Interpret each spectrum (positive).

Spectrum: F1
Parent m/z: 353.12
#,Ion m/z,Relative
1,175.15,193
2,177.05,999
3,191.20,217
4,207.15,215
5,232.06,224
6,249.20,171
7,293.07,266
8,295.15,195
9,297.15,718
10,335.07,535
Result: Best ion formula, uncertain: C16H21N2O5S+. This spectrum alone may not be enough to confirm it. RT 6.2 min. Collision energy 35.

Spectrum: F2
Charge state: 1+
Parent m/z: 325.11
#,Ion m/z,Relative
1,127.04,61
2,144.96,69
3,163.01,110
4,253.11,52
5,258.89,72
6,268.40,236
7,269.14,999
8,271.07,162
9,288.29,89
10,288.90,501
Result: Best ion formula, uncertain: C12H21O10+. This spectrum alone may not be enough to confirm it. RT 6.4 min. Collision energy 35.

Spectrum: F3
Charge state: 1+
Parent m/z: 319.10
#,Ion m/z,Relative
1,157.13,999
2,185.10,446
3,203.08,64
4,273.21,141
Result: Best ion formula, uncertain: C11H20NaO9+. This spectrum alone may not be enough to confirm it. RT 9.7 min. Collision energy 35.

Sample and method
The study covers: Glycyrrhiza glabra, Glycyrrhiza pallidiflora, Glycyrrhiza uralensis
MS platform: LTQ-FT (Thermo Fisher Scientific)
Run details: organism: Glycyrrhiza glabra; tissue: leaf; isolate: KDRI2022_SE34_GG0001
Project: Comparison of leaf metabolits among Glycyrrhiza species
Accession: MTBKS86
